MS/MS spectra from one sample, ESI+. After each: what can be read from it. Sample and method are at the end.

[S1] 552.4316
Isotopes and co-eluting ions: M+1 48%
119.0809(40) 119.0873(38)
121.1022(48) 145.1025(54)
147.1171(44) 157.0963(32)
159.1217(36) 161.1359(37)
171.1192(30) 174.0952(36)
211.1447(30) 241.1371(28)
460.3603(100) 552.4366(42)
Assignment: By mass alone: 147.1171 C11H15+, 119.0809 C4H11N2O2+. It comes off at 5.4 min. Energy setting: 20.

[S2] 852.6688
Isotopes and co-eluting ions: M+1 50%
111.0832(20) 189.1692(16)
193.1601(17) 211.1445(22)
253.1523(26) 259.2001(41)
261.2216(18)(C18H29O+) 297.2578(24)(C22H33+)
387.2440(46) 387.2607(53)
395.3662(100)(C29H47+) 405.2666(48)(C27H35NO2+•)
407.2633(18) 423.2750(34)(C24H39O6+)
Assignment: Composition C53H90NO7+; not identified further. Class: Steroids and steroid derivatives. This scan alone may not settle the call. Estimated probability 0.92. It comes off at 5.4 min. Energy setting: 20.

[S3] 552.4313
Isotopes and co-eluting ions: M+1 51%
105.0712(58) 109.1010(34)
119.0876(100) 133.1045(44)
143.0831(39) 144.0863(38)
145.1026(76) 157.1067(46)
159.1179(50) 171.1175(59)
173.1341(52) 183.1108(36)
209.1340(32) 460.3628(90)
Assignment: By mass alone: 171.1175 C13H15+, 109.1010 C8H13+. It comes off at 5.3 min. Energy setting: 20.

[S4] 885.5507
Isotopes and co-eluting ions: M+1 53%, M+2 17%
519.2432(4) 547.2036(4)
547.2388(32) 548.2242(7)
548.2465(6)(C35H34NO5+) 579.2603(4)(C34H35N4O5+)
606.2348(4) 606.2645(9)
607.2521(100)(C35H35N4O6+) 608.2601(33)(C35H36N4O6+•)
609.2451(9) 609.2683(5)(C35H37N4O6+)
857.5616(6)(C54H73N4O5+ loss of CO) 885.5399(13)
Assignment: Ion C55H73N4O6+, likely [M+H]+ of C55H72N4O6; structure open. Estimated probability 0.87. It comes off at 5.4 min. Energy setting: 20.
Possible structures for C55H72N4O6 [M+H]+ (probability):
  0.30 C=CC1=C(C)C2=NC1=CC1=NC(=C(CC)C1=CO)C=c1[nH]c3c(c1C)C(=O)C(C(=O)OC)C=3C1=NC(=C2)C(C)C1CCC(=O)OCC=C(C)CCCC(C)CCCC(C)CCCC(C)C
  0.07 C=CC1=C(C)C2=NC1=CC1=NC(=CC3=NC4=C(C5=NC(=C2)C(C)C5CCC(=O)OCC=C(C)CCCC(C)CCCC(C)CCCC(C)C)C(O)(C(=O)OC)C(=O)C4=C3C)C(CC)=C1C
  0.04 C=CC1=C2C=C3N=C(C=c4[nH]c5c(c4C)C(=O)C(C(=O)OC)C=5C4=NC(=CC(=N2)C1=CO)C(C)C4CCC(=O)OCC=C(C)CCCC(C)CCCC(C)CCCC(C)C)C(CC)=C3C
  0.59 none of these

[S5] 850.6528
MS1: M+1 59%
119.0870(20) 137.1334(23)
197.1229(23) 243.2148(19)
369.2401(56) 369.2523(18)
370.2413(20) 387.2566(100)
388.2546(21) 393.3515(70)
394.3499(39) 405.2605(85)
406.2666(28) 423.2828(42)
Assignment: By mass alone: 137.1334 C10H17+. It comes off at 5.2 min. Energy setting: 20.

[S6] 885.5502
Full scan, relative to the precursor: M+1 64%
373.0414(5) 474.1800(28)(C30H24N3O3+)
547.2309(86)(C33H31N4O4+) 548.2345(28)
549.2429(9) 579.2326(5)
580.2709(6)(C36H38NO6+) 606.2292(6)
606.2714(18)(C37H38N2O6+•) 607.2524(100)(C35H35N4O6+)
608.2629(34)(C35H36N4O6+•) 609.2529(7)
858.5745(7) 885.5578(72)(C55H73N4O6+ precursor)
Assignment: Ion C55H73N4O6+, likely [M+H]+ of C55H72N4O6; structure open. Class: Tetrapyrroles and derivatives. Estimated probability 0.85. It comes off at 5.2 min. Energy setting: 20.
Possible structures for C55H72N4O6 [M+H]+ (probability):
  0.30 C=CC1=C(C)C2=NC1=CC1=NC(=C(CC)C1=CO)C=c1[nH]c3c(c1C)C(=O)C(C(=O)OC)C=3C1=NC(=C2)C(C)C1CCC(=O)OCC=C(C)CCCC(C)CCCC(C)CCCC(C)C
  0.07 C=CC1=C(C)C2=NC1=CC1=NC(=CC3=NC4=C(C5=NC(=C2)C(C)C5CCC(=O)OCC=C(C)CCCC(C)CCCC(C)CCCC(C)C)C(O)(C(=O)OC)C(=O)C4=C3C)C(CC)=C1C
  0.04 C=CC1=C2C=C3N=C(C=c4[nH]c5c(c4C)C(=O)C(C(=O)OC)C=5C4=NC(=CC(=N2)C1=CO)C(C)C4CCC(=O)OCC=C(C)CCCC(C)CCCC(C)CCCC(C)C)C(CC)=C3C
  0.59 none of these

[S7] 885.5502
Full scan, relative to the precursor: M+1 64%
547.2339(73)(C33H31N4O4+) 548.2349(28)
549.2305(7)(C35H33O6+) 579.2600(11)(C34H35N4O5+)
606.2365(8) 606.2669(11)
607.2540(100)(C35H35N4O6+) 608.2521(32)
608.2779(11)(C36H38N3O6+) 609.2302(5)
609.2705(7)(C35H37N4O6+) 857.5367(4)
857.6021(5) 885.5525(78)(C55H73N4O6+ precursor)
Assignment: Ion C55H73N4O6+, likely [M+H]+ of C55H72N4O6; structure open. Class: Tetrapyrroles and derivatives. Estimated probability 0.86. It comes off at 5.2 min. Energy setting: 20.
Possible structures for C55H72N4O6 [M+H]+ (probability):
  0.30 C=CC1=C(C)C2=NC1=CC1=NC(=C(CC)C1=CO)C=c1[nH]c3c(c1C)C(=O)C(C(=O)OC)C=3C1=NC(=C2)C(C)C1CCC(=O)OCC=C(C)CCCC(C)CCCC(C)CCCC(C)C
  0.07 C=CC1=C(C)C2=NC1=CC1=NC(=CC3=NC4=C(C5=NC(=C2)C(C)C5CCC(=O)OCC=C(C)CCCC(C)CCCC(C)CCCC(C)C)C(O)(C(=O)OC)C(=O)C4=C3C)C(CC)=C1C
  0.04 C=CC1=C2C=C3N=C(C=c4[nH]c5c(c4C)C(=O)C(C(=O)OC)C=5C4=NC(=CC(=N2)C1=CO)C(C)C4CCC(=O)OCC=C(C)CCCC(C)CCCC(C)CCCC(C)C)C(CC)=C3C
  0.59 none of these

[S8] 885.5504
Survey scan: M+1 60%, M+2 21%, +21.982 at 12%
547.2335(85)(C33H31N4O4+) 548.2374(33)
549.2287(3) 579.2614(7)(C34H35N4O5+)
580.2572(3) 606.2490(12)(C35H34N4O6+•)
607.1988(6) 607.2527(100)(C35H35N4O6+)
608.2402(15) 608.2633(32)(C35H36N4O6+•)
609.2554(9) 857.5365(3)
857.5670(6) 885.5499(80)(C55H73N4O6+ precursor)
Assignment: Ion C55H73N4O6+, likely [M+H]+ of C55H72N4O6; structure open. Class: Tetrapyrroles and derivatives. Estimated probability 0.89. It comes off at 5.2 min. Energy setting: 20.
Possible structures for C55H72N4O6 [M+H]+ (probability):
  0.30 C=CC1=C(C)C2=NC1=CC1=NC(=C(CC)C1=CO)C=c1[nH]c3c(c1C)C(=O)C(C(=O)OC)C=3C1=NC(=C2)C(C)C1CCC(=O)OCC=C(C)CCCC(C)CCCC(C)CCCC(C)C
  0.07 C=CC1=C(C)C2=NC1=CC1=NC(=CC3=NC4=C(C5=NC(=C2)C(C)C5CCC(=O)OCC=C(C)CCCC(C)CCCC(C)CCCC(C)C)C(O)(C(=O)OC)C(=O)C4=C3C)C(CC)=C1C
  0.04 C=CC1=C2C=C3N=C(C=c4[nH]c5c(c4C)C(=O)C(C(=O)OC)C=5C4=NC(=CC(=N2)C1=CO)C(C)C4CCC(=O)OCC=C(C)CCCC(C)CCCC(C)CCCC(C)C)C(CC)=C3C
  0.59 none of these

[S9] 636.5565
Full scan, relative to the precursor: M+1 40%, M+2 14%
121.1033(6) 123.1168(7)(C9H15+)
135.1239(8) 149.1342(7)
161.1305(13) 163.1514(8)
245.2271(8)(C18H29+) 337.2541(10)(C24H33O+)
337.2778(100)(C24H35N+•) 338.2753(29)
339.2886(43)(C21H39O3+) 340.2908(36)
601.5112(84) 602.5299(23)(C39H70O4+•)
Assignment: Composition C39H74NO5+; not identified further. Class: Glycerolipids. This scan alone may not settle the call. Estimated probability 0.96. It comes off at 5.2 min. Energy setting: 20.

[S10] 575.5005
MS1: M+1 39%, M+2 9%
105.0301(11) 109.1027(10)
109.1096(24) 111.1150(16)
123.1235(34) 148.1226(12)
149.1329(53)(C11H17+) 151.1203(10)
156.1773(13) 165.1071(10)
245.2249(29)(C18H29+) 319.2642(100)(C21H35O2+)
319.2863(11) 353.4288(12)
Assignment: Tentative composition C37H67O4+. Estimated probability 0.81. It comes off at 5.2 min. Energy setting: 20.

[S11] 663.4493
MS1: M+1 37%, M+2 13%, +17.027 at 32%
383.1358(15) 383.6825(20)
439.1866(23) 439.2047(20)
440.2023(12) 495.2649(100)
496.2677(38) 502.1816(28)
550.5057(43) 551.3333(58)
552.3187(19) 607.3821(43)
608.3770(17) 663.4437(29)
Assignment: [M+H]+ of C42H63O4P; probably Tris(2,4-di-tert-butylphenyl)phosphate, CC(C)(C)c1ccc(OP(=O)(Oc2ccc(C(C)(C)C)cc2C(C)(C)C)Oc2ccc(C(C)(C)C)cc2C(C)(C)C)c(C(C)(C)C)c1 or a near isomer. Much of the strong signal is not assigned to this ion. It comes off at 5.1 min. Energy setting: 20.

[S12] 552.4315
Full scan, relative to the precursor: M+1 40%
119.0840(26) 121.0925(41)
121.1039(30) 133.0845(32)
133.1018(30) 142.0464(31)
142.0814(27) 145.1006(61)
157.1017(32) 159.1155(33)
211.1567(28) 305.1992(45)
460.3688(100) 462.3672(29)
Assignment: By mass alone: 157.1017 C12H13+, 145.1006 C11H13+, 133.1018 C10H13+. It comes off at 5.3 min. Energy setting: 20.

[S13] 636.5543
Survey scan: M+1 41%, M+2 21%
109.1021(19)(C8H13+) 121.1005(12)
135.1232(8) 337.2748(100)(C21H37O3+)
338.2752(12) 338.2924(12)
339.2899(96)(C21H39O3+) 340.2960(18)
601.5089(33) 601.5375(33)
602.5098(15) 602.5430(8)
603.5358(11) 619.5328(11)(C39H71O5+ loss of NH3)
Assignment: Ion C39H74NO5+, likely [M+NH4]+ of C39H70O5; structure open. Class: Glycerolipids. This scan alone may not settle the call. Estimated probability 0.91. It comes off at 5.2 min. Energy setting: 20.

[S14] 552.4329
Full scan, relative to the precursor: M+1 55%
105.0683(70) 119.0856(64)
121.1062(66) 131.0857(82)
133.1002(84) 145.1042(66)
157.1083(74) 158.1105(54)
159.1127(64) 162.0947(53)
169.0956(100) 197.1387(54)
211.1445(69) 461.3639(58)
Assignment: By mass alone: 131.0857 C10H11+, 119.0856 C9H11+. It comes off at 5.2 min. Energy setting: 20.

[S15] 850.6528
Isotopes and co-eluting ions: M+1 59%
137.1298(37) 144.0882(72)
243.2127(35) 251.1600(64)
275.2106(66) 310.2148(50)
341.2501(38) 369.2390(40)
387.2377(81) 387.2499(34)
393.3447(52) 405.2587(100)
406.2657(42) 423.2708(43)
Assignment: Unknown. It comes off at 5.2 min. Energy setting: 20.

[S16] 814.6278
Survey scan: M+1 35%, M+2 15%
184.0751(100)(C12H10NO+) 185.0795(9)
814.6287(25)(C46H89NO8P+ precursor)
Assignment: Ion C46H89NO8P+, likely [M+H]+ of C46H88NO8P; structure open. Class: Glycerophospholipids. Estimated probability 0.81. It comes off at 5.2 min. Energy setting: 20.

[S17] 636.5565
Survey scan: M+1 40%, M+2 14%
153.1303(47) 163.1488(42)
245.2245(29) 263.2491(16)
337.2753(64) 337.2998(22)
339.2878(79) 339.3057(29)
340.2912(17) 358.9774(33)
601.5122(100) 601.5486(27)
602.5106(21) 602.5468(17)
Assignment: Composition C39H74NO5+; not identified further. This scan alone may not settle the call. It comes off at 5.2 min. Energy setting: 20.

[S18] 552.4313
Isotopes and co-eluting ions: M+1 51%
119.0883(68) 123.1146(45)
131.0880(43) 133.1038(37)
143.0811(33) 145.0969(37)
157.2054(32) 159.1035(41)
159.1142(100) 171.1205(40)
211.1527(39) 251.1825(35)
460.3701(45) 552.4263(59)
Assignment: By mass alone: 145.0969 C6H13N2O2+, 143.0811 C6H11N2O2+. It comes off at 5.3 min. Energy setting: 20.

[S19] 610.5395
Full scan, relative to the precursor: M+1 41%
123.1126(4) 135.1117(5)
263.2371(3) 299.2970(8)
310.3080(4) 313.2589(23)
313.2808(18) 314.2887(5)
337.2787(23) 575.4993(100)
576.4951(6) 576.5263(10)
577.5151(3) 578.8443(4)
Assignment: Composition C37H72NO5+; not identified further. This scan alone may not settle the call. It comes off at 5.2 min. Energy setting: 20.

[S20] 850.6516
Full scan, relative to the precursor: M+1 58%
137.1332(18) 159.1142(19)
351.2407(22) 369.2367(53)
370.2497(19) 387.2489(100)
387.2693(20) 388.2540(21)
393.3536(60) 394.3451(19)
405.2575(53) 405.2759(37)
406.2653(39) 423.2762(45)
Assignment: By mass alone: 137.1332 C10H17+. It comes off at 5.2 min. Energy setting: 20.

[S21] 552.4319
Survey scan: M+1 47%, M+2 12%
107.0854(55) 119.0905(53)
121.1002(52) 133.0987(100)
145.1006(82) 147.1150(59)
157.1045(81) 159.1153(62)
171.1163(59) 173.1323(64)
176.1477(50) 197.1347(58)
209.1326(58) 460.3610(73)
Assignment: By mass alone: 173.1323 C13H17+, 171.1163 C13H15+, 145.1006 C11H13+, 107.0854 C8H11+. It comes off at 5.4 min. Energy setting: 20.

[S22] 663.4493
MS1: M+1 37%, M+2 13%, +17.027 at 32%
327.0704(11) 327.0863(13)
383.1325(13) 383.1547(8)
384.1442(14) 439.2036(69)(C26H32O4P+)
440.2012(25) 495.2665(100)(C30H40O4P+ loss of C12H24)
496.2657(18) 551.3160(16)
551.3476(8) 552.3322(16)
607.3892(37)(C38H56O4P+ loss of C4H8) 608.3868(23)
Assignment: [M+H]+ of C42H63O4P; a weak lead is Tris(2,4-di-tert-butylphenyl)phosphate, CC(C)(C)c1ccc(OP(=O)(Oc2ccc(C(C)(C)C)cc2C(C)(C)C)Oc2ccc(C(C)(C)C)cc2C(C)(C)C)c(C(C)(C)C)c1 or something close to it. This scan alone may not settle the call. Estimated probability 0.54. It comes off at 5.1 min. Energy setting: 20.
Possible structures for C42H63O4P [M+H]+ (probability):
  0.40 Tris(2,4-di-tert-butylphenyl)phosphate, CC(C)(C)c1ccc(OP(=O)(Oc2ccc(C(C)(C)C)cc2C(C)(C)C)Oc2ccc(C(C)(C)C)cc2C(C)(C)C)c(C(C)(C)C)c1
  0.04 tris(2,6-ditert-butylphenyl) phosphate, CC(C)(C)c1cccc(C(C)(C)C)c1OP(=O)(Oc1c(C(C)(C)C)cccc1C(C)(C)C)Oc1c(C(C)(C)C)cccc1C(C)(C)C
  0.56 none of these

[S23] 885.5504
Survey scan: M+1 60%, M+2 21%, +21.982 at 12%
547.2347(82)(C33H31N4O4+) 548.2386(31)
549.2234(3) 549.2467(3)
579.2596(10)(C34H35N4O5+) 606.2299(7)
606.2526(15) 607.2543(100)(C35H35N4O6+)
608.2578(37) 609.2457(3)
609.2659(6) 857.5569(12)(C54H73N4O5+ loss of CO)
858.5710(5) 885.5519(92)(C55H73N4O6+ precursor)
Assignment: Ion C55H73N4O6+, likely [M+H]+ of C55H72N4O6; structure open. Estimated probability 0.90. It comes off at 5.2 min. Energy setting: 20.
Possible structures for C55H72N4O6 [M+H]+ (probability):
  0.30 C=CC1=C(C)C2=NC1=CC1=NC(=C(CC)C1=CO)C=c1[nH]c3c(c1C)C(=O)C(C(=O)OC)C=3C1=NC(=C2)C(C)C1CCC(=O)OCC=C(C)CCCC(C)CCCC(C)CCCC(C)C
  0.07 C=CC1=C(C)C2=NC1=CC1=NC(=CC3=NC4=C(C5=NC(=C2)C(C)C5CCC(=O)OCC=C(C)CCCC(C)CCCC(C)CCCC(C)C)C(O)(C(=O)OC)C(=O)C4=C3C)C(CC)=C1C
  0.04 C=CC1=C2C=C3N=C(C=c4[nH]c5c(c4C)C(=O)C(C(=O)OC)C=5C4=NC(=CC(=N2)C1=CO)C(C)C4CCC(=O)OCC=C(C)CCCC(C)CCCC(C)CCCC(C)C)C(CC)=C3C
  0.59 none of these

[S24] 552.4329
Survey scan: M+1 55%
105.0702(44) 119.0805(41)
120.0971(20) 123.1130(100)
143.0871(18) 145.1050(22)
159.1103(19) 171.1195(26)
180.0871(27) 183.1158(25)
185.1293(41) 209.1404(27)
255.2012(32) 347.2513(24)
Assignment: By mass alone: 105.0702 C8H9+. It comes off at 5.2 min. Energy setting: 20.

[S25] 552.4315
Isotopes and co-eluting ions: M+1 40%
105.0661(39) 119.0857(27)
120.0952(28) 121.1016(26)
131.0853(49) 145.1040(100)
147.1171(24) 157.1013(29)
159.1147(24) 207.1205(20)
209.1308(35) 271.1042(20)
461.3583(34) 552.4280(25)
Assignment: By mass alone: 157.1013 C12H13+, 147.1171 C11H15+, 131.0853 C10H11+, 119.0857 C9H11+. It comes off at 5.3 min. Energy setting: 20.

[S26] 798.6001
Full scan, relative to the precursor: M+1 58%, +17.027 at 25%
121.1025(12) 123.1172(13)(C9H15+)
125.0022(6) 145.1074(8)
184.0747(100)(C12H10NO+) 261.2174(6)
397.3681(8)(C25H49O3+) 657.5699(89)
657.5986(70) 658.5032(7)
658.5778(83)(C42H76NO4+ loss of C3H9O4P) 658.6136(16)(C43H80NO3+ loss of C2H5O5P)
659.5871(27) 798.5908(9)
Assignment: Tentative composition C45H85NO8P+. This scan alone may not settle the call. Estimated probability 0.87. It comes off at 5.4 min. Energy setting: 20.

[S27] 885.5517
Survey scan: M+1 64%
547.2327(82)(C33H31N4O4+) 548.2067(4)(C34H30NO6+)
548.2395(30)(C33H32N4O4+•) 549.2306(4)
579.2518(12)(C35H35N2O6+) 580.2610(3)
606.2484(16)(C35H34N4O6+•) 607.2545(100)(C35H35N4O6+)
608.2559(39) 609.2419(7)
609.2932(3) 857.5506(15)
858.5894(2) 885.5492(83)(C55H73N4O6+ precursor)
Assignment: Ion C55H73N4O6+, likely [M+H]+ of C55H72N4O6; structure open. Class: Tetrapyrroles and derivatives. Estimated probability 0.89. It comes off at 5.2 min. Energy setting: 20.
Possible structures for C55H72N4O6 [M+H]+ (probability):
  0.30 C=CC1=C(C)C2=NC1=CC1=NC(=C(CC)C1=CO)C=c1[nH]c3c(c1C)C(=O)C(C(=O)OC)C=3C1=NC(=C2)C(C)C1CCC(=O)OCC=C(C)CCCC(C)CCCC(C)CCCC(C)C
  0.07 C=CC1=C(C)C2=NC1=CC1=NC(=CC3=NC4=C(C5=NC(=C2)C(C)C5CCC(=O)OCC=C(C)CCCC(C)CCCC(C)CCCC(C)C)C(O)(C(=O)OC)C(=O)C4=C3C)C(CC)=C1C
  0.04 C=CC1=C2C=C3N=C(C=c4[nH]c5c(c4C)C(=O)C(C(=O)OC)C=5C4=NC(=CC(=N2)C1=CO)C(C)C4CCC(=O)OCC=C(C)CCCC(C)CCCC(C)CCCC(C)C)C(CC)=C3C
  0.59 none of these

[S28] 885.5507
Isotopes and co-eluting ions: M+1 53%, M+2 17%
547.2108(7)(C35H31O6+) 547.2413(26)
548.2349(14) 548.2546(5)(C34H34N3O4+)
579.2566(4) 579.2817(4)
606.2599(5)(C36H36N3O6+) 607.2540(100)(C35H35N4O6+)
608.2591(47) 609.2377(6)
609.2628(6) 857.5596(7)(C54H73N4O5+ loss of CO)
857.6017(4) 885.5464(24)(C55H73N4O6+ precursor)
Assignment: Ion C55H73N4O6+, likely [M+H]+ of C55H72N4O6; structure open. This scan alone may not settle the call. Estimated probability 0.87. It comes off at 5.4 min. Energy setting: 20.
Possible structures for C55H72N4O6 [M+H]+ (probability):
  0.11 Pheophytin-b, C=Cc1c(C)c2cc3nc(c4c5[nH]c(cc6nc(cc1[nH]2)C(C=O)=C6CC)c(C)c5C(=O)C4C(=O)OC)C(CCC(=O)OCC=C(C)CCCC(C)CCCC(C)CCCC(C)C)C3C
  0.04 C=Cc1c(C=O)c2cc3nc(c4c5[nH]c(cc6nc(cc1[nH]2)C(C)=C6CC)c(C)c5C(=O)C4C(=O)OC)C(CCC(=O)OCC=C(C)CCCC(C)CCCC(C)CCCC(C)C)C3C
  0.85 none of these

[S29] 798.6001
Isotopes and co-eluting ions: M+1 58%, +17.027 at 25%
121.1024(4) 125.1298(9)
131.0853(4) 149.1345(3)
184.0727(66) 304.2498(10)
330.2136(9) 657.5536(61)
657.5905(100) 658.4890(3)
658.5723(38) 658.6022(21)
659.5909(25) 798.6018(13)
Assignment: Tentative composition C45H85NO8P+. It comes off at 5.4 min. Energy setting: 20.

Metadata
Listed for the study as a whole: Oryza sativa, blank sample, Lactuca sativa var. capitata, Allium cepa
Instrument: Waters Xevo G2 Q-Tof
This injection: cultivar: Futohetima; organism: Luffa aegyptiaca; growth med: soil (promix and vermiculite); tissue: leaf, stem
Dataset: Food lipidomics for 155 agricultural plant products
